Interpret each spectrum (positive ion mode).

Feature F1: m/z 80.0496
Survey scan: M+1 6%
80.0499 / 1000 precursor, 53.0390 / 107 C4H5+ loss of HCN, 64.4349 / 22
Annotation: Composition C5H6N+; not identified further. A better scan would help confirm this. (p = 0.96). tR 9.1 min. CE 35.

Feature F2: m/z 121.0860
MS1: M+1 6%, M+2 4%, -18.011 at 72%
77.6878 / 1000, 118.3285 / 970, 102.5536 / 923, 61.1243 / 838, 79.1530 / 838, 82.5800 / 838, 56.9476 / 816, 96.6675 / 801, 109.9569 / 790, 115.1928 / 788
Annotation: Best ion formula, uncertain: C5H13O3+. A better scan would help confirm this. Much of the strong signal is not assigned to this ion. tR 9.1 min. CE 35.

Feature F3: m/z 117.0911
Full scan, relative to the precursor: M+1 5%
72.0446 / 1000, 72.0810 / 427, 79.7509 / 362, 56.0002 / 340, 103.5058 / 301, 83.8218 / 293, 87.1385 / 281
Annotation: Likely formula C6H12O2 ([M+H]+, ion C6H13O2+). Much of the strong signal is not assigned to this ion. tR 9.1 min. CE 35.

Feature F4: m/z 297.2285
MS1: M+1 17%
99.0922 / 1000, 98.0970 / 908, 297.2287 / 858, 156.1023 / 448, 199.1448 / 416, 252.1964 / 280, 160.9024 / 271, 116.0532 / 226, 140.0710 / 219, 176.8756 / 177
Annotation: Candidate ion formulas, none certain: C15H29N4O2+ (51% of fragment height). tR 9.2 min. CE 35.

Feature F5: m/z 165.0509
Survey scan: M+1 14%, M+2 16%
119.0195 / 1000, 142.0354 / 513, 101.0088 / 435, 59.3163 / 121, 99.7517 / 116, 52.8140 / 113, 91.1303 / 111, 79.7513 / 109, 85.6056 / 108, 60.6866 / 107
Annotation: Likely magnesium adduct ion: MgC6H9N2O2+. (p = 0.65). tR 9.2 min. CE 35.

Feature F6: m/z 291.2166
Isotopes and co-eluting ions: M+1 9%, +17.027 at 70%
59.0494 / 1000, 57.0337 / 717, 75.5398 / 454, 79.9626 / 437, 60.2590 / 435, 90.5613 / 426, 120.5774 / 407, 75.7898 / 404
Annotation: Composition C15H31O5+; not identified further. Much of the strong signal is not assigned to this ion. tR 9.2 min. CE 35.

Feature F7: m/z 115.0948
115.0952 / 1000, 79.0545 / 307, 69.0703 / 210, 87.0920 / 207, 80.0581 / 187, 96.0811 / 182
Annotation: Tentatively Caprolactam, OC1=NCCCCC1 (C6H11NO, [M+H]+). What was isolated is the M+1 isotope of that ion. (p = 0.67) The spectrum may be mixed. tR 9.2 min. CE 35.

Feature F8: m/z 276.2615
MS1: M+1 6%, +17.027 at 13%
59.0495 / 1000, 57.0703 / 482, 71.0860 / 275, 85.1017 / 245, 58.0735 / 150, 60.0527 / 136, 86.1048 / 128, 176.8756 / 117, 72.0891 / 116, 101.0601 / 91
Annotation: Likely formula C16H34O3 ([M+H]+, ion C16H35O3+). What was isolated is the M+1 isotope of that ion. (p = 0.92). tR 9.2 min. CE 35.

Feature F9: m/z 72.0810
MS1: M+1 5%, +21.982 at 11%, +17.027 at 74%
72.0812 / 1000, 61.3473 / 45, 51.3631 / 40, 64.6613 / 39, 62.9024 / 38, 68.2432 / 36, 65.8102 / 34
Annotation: Best ion formula, uncertain: C4H10N+. Another ion of the same compound would help confirm this. tR 9.2 min. CE 35.

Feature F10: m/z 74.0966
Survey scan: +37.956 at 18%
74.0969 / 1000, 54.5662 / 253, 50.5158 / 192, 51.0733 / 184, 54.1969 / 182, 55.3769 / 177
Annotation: Best ion formula, uncertain: C4H12N+. A better scan would help confirm this. tR 9.2 min. CE 35.

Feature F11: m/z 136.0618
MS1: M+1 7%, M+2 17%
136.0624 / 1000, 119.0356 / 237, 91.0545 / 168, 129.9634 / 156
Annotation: Composition C5H6N5+; not identified further. tR 9.2 min. CE 35.

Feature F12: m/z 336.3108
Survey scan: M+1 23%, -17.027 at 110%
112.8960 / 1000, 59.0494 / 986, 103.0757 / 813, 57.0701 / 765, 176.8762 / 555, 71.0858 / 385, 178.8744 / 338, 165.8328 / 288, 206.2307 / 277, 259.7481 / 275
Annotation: Best ion formula, uncertain: C18H42NO4+. A better scan would help confirm this. Much of the strong signal is not assigned to this ion. tR 9.2 min. CE 35.

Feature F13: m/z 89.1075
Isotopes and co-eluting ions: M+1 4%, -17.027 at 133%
72.0812 / 1000 C4H10N+ loss of NH3
Annotation: Likely formula C4H12N2 ([M+H]+, ion C4H13N2+). Likely class: Organonitrogen compounds. (p = 0.85). tR 9.2 min. CE 35.
Possible structures for C4H12N2 [M+H]+ (probability): Putrescine, NCCCCN, p=37%; 1,1-Dimethylethylenediamine, CN(C)CCN, p=4%; N-Ethylethylenediamine, CCNCCN, p=4%; none of these, p=55%

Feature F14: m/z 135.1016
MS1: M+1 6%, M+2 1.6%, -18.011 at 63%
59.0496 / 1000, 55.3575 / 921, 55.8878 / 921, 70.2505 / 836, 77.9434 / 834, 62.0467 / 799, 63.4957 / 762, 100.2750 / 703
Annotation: Likely formula C6H14O3 ([M+H]+, ion C6H15O3+). Much of the strong signal is not assigned to this ion. tR 9.2 min. CE 35.

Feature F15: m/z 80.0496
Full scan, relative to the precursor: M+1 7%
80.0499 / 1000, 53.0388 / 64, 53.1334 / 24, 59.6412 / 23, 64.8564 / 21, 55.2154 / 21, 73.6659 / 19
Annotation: Composition C5H6N+; not identified further. A better scan would help confirm this. tR 9.2 min. CE 35.

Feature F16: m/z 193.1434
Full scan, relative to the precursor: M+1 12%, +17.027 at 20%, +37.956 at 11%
59.0495 / 1000 C3H7O+ loss of C6H14O3, 173.5346 / 62, 163.7889 / 52, 57.0337 / 45 C3H5O+ loss of C6H16O3, 60.3274 / 43, 110.3382 / 42, 153.5465 / 40, 51.6223 / 39, 167.3333 / 38, 147.8331 / 38
Annotation: Likely formula C9H20O4 ([M+H]+, ion C9H21O4+). (p = 0.72). tR 9.2 min. CE 35.
Possible structures for C9H20O4 [M+H]+ (probability): 2-[2-(2-hydroxypropoxy)propoxy]propan-1-ol, CC(O)COC(C)COC(C)CO, p=30%; 3-[3-(3-hydroxypropoxy)propoxy]propan-1-ol, OCCCOCCCOCCCO, p=11%; CC(CO)OCCCOCCCO (in silico), p=3%; none of these, p=56%

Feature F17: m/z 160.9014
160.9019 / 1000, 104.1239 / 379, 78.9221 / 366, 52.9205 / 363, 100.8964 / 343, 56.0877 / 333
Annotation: Likely inorganic or metal-containing ion. (p = 0.65). tR 9.2 min. CE 35.

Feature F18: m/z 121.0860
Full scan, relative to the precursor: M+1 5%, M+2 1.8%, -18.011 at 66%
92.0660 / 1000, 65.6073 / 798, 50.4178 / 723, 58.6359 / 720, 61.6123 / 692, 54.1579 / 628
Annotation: Best ion formula, uncertain: C5H13O3+. A better scan would help confirm this. Much of the strong signal is not assigned to this ion. tR 9.2 min. CE 35.

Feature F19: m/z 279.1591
149.0240 / 1000 C8H5O3+ loss of C8H18O, 59.0495 / 478 C3H7O+, 103.0759 / 265 C5H11O2+ loss of C11H12O2, 57.0703 / 225 C4H9+, 219.0574 / 144, 71.0860 / 117 C5H11+, 85.1014 / 93 C6H13+ loss of C10H10O4, 201.0473 / 92, 121.0287 / 49 C7H5O2+ loss of C9H18O2, 60.0527 / 40
Annotation: Likely formula C16H22O4 ([M+H]+, ion C16H23O4+). Likely class: Benzene and substituted derivatives. (p = 0.82) The spectrum may be mixed. tR 9.2 min. CE 35.
Possible structures for C16H22O4 [M+H]+ (probability): Dibutyl phthalate, CCCCOC(=O)c1ccccc1C(=O)OCCCC, p=25%; Octyl hydrogen phthalate, CCCCCCCCOC(=O)c1ccccc1C(=O)O, p=9%; Diisobutyl phthalate, CC(C)COC(=O)c1ccccc1C(=O)OCC(C)C, p=8%; none of these, p=58%

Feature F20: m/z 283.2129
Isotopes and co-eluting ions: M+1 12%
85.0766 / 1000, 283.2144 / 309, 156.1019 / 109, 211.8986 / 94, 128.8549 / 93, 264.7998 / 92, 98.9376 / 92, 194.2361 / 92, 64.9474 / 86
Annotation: Candidate ion formulas, none certain: C14H27N4O2+ (42% of fragment height). tR 9.2 min. CE 35.

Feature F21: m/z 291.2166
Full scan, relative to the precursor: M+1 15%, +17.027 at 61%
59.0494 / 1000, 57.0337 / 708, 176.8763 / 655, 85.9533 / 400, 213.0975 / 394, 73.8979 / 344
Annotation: Composition C15H31O5+; not identified further. A better scan would help confirm this. Much of the strong signal is not assigned to this ion. tR 9.3 min. CE 35.

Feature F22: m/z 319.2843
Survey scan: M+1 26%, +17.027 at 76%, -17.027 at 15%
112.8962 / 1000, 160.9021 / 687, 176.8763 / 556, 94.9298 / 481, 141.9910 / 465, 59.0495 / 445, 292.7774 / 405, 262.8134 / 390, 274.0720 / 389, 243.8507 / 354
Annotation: Best ion formula, uncertain: C18H39O4+. Another ion of the same compound would help confirm this. Much of the strong signal is not assigned to this ion. tR 9.3 min. CE 35.

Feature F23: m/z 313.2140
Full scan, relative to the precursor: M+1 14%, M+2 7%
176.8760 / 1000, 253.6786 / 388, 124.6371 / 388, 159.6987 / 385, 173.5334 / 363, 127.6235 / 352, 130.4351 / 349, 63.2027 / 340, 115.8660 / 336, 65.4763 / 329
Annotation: Composition C16H34KO3+; not identified further. Another ion of the same compound would help confirm this. Much of the strong signal is not assigned to this ion. tR 9.3 min. CE 35.

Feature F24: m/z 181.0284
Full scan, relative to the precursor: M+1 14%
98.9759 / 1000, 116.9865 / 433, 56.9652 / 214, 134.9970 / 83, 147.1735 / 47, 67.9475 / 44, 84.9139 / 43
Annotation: Likely inorganic or metal-containing ion. (p = 0.80). tR 9.3 min. CE 35.

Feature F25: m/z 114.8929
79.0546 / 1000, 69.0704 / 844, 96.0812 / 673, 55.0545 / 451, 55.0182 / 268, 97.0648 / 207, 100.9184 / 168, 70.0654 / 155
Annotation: Unassigned. The spectrum may be mixed. tR 9.3 min. CE 35.

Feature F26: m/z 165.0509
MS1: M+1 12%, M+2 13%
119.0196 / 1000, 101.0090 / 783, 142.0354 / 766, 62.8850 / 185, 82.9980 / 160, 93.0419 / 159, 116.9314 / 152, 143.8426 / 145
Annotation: Likely magnesium adduct ion: MgC6H9N2O2+. (p = 0.65). tR 9.3 min. CE 35.

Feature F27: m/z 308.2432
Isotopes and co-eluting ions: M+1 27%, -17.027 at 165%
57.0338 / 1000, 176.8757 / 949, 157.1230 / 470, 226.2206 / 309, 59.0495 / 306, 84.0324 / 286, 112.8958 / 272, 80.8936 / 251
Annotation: Best ion formula, uncertain: C15H34NO5+. Much of the strong signal is not assigned to this ion. tR 9.3 min. CE 35.

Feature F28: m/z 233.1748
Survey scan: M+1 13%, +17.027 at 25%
57.0338 / 1000 C3H5O+ loss of C9H20O3, 59.0495 / 355 C3H7O+ loss of C9H18O3, 173.5325 / 146, 67.7572 / 82, 181.4163 / 76, 65.8784 / 73, 53.3413 / 73, 122.2539 / 70
Annotation: Composition C12H25O4+; not identified further. (p = 0.99). tR 9.3 min. CE 35.

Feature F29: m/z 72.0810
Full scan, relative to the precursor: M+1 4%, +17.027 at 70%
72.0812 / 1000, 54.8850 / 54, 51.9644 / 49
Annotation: Composition C4H10N+; not identified further. Possibly formed in the source. tR 9.3 min. CE 35.

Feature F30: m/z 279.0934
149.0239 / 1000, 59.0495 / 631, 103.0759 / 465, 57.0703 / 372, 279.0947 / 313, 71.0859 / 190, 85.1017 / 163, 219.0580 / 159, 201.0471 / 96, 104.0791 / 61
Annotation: Best ion formula, uncertain: C18H16OP+. The spectrum may be mixed. tR 9.3 min. CE 35.

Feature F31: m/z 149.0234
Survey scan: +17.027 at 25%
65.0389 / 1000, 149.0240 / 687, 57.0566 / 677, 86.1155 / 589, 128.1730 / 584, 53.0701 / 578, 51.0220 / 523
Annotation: Composition C8H5O3+; not identified further. Much of the strong signal is not assigned to this ion. tR 9.3 min. CE 35.

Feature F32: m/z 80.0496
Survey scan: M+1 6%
80.0499 / 1000 precursor, 53.0388 / 77 C4H5+ loss of HCN, 71.7923 / 22, 52.9848 / 22, 54.5358 / 20
Annotation: Composition C5H6N+; not identified further. A better scan would help confirm this. (p = 0.98). tR 9.3 min. CE 35.

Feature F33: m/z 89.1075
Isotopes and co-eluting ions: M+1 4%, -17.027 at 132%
72.0812 / 1000 C4H10N+ loss of NH3
Annotation: Likely Putrescine, NCCCCN (C4H12N2, [M+H]+). Likely class: Organonitrogen compounds. A better scan would help confirm this. (p = 0.83). tR 9.3 min. CE 35.
Possible structures for C4H12N2 [M+H]+ (probability): Putrescine, NCCCCN, p=83%; none of these, p=17%

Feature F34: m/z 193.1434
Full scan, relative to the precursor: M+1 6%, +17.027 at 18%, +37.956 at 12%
59.0496 / 1000 C3H7O+ loss of C6H14O3, 137.0599 / 37, 57.0337 / 36, 154.8549 / 34, 105.9925 / 32
Annotation: Likely formula C9H20O4 ([M+H]+, ion C9H21O4+). (p = 0.72). tR 9.3 min. CE 35.
Possible structures for C9H20O4 [M+H]+ (probability): 2-[2-(2-hydroxypropoxy)propoxy]propan-1-ol, CC(O)COC(C)COC(C)CO, p=28%; CC(CO)OCCCOCCCO (in silico), p=4%; CCOCCC(OCC)OCCO (in silico), p=3%; none of these, p=65%

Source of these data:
Sample origin: Vibrio cholerae
MS platform: Thermo Fusion Orbitrap
Run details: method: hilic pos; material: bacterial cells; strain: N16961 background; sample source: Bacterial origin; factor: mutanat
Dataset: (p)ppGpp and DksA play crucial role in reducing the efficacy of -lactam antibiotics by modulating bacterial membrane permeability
